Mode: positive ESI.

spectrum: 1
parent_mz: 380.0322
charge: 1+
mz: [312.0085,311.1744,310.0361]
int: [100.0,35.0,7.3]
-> Reads as inorganic or metal-containing ion. A better scan would help confirm this. RT 24.5 min. CE 35.

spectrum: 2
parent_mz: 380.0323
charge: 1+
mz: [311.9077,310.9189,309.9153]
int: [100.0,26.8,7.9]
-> Reads as inorganic or metal-containing ion. A better scan would help confirm this. RT 24.5 min. CE 35.

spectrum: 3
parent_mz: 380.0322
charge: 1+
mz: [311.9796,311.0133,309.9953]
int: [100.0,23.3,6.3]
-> Reads as inorganic or metal-containing ion. A better scan would help confirm this. RT 24.6 min. CE 35.

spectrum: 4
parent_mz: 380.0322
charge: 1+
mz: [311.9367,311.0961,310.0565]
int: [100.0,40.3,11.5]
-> Reads as inorganic or metal-containing ion. A better scan would help confirm this. RT 24.8 min. CE 35.

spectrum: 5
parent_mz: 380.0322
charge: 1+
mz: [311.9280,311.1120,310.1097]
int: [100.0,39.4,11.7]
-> Reads as inorganic or metal-containing ion. A better scan would help confirm this. RT 24.8 min. CE 35.

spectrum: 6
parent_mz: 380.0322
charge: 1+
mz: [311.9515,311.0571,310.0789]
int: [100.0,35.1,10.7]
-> Reads as inorganic or metal-containing ion. A better scan would help confirm this. RT 24.8 min. CE 35.

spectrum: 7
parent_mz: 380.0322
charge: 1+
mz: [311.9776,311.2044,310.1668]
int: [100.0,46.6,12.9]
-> Reads as inorganic or metal-containing ion. A better scan would help confirm this. RT 24.9 min. CE 35.

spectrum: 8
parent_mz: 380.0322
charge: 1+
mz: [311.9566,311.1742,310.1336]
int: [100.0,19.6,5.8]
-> Reads as inorganic or metal-containing ion. A better scan would help confirm this. RT 24.9 min. CE 35.

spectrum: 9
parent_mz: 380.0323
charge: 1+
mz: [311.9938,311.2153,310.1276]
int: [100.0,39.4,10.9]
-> Reads as inorganic or metal-containing ion. A better scan would help confirm this. RT 24.9 min. CE 35.

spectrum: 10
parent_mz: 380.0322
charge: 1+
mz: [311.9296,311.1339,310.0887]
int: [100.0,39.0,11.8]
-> Reads as inorganic or metal-containing ion. A better scan would help confirm this. RT 25.3 min. CE 35.

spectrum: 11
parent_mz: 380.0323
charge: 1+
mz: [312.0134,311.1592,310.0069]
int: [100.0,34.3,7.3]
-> Reads as inorganic or metal-containing ion. A better scan would help confirm this. RT 25.3 min. CE 35.

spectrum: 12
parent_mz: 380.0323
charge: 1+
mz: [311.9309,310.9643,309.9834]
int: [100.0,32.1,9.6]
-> Reads as inorganic or metal-containing ion. A better scan would help confirm this. RT 25.3 min. CE 35.

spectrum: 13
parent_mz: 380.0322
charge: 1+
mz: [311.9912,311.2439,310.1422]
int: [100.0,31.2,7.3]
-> Reads as inorganic or metal-containing ion. A better scan would help confirm this. RT 25.4 min. CE 35.

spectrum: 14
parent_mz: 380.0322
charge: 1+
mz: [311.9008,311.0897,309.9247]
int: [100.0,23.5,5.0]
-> Reads as inorganic or metal-containing ion. A better scan would help confirm this. RT 25.4 min. CE 35.

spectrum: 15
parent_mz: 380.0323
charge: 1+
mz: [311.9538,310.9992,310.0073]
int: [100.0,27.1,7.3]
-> Reads as inorganic or metal-containing ion. RT 25.4 min. CE 35.

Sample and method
Organism listed for the study: Spinacia oleracea
Acquired on: LTQ-FT (Thermo Fisher Scientific)
This injection: treatment: no film; organism: Spinacia oleracea; cultivar: Nihon
